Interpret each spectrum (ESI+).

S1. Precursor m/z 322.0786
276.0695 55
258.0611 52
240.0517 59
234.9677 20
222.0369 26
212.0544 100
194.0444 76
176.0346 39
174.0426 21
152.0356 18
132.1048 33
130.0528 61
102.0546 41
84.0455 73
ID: Ion C11H16NO10+, likely [M+H]+ of C11H15NO10; structure open. Likely class: Carboxylic acids and derivatives. Estimated probability 0.76. Eluted at 0.6 min.
Peak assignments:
- 84.0455 = C4H6NO+
- 102.0546 = C4H8NO2+
- 152.0356 = C7H6NO3+
- 176.0346 = C9H6NO3+
- 240.0517 = C10H10NO6+ (loss of CH6O4)
- 258.0611 = C10H12NO7+ (loss of CH2O2 + H2O)

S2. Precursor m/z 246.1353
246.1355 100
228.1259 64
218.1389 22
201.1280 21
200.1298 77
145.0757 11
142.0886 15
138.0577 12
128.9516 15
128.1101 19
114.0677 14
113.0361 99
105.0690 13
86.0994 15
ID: Best ion formula, uncertain: C11H20NO5+. Eluted at 0.6 min.

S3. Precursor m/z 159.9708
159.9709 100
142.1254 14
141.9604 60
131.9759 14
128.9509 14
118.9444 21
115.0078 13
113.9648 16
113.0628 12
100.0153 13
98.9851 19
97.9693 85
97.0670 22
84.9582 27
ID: Best ion formula, uncertain: C4H2NO4S+. Eluted at 0.6 min.

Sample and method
Species: Homo sapiens
Mass spectrometer: maXis
Preparation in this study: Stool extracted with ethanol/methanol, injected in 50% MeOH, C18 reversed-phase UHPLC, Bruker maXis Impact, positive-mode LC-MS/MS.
Clinical group: rotavirus vaccine responder
Material: stool
Extract: ethanol extraction
Recent antibiotic use: <1 month
Data set: CMI - UVA Fecal Metabolomics 10.11.2018
Keywords: CMI, GNPS, Fecal, Metabolomics
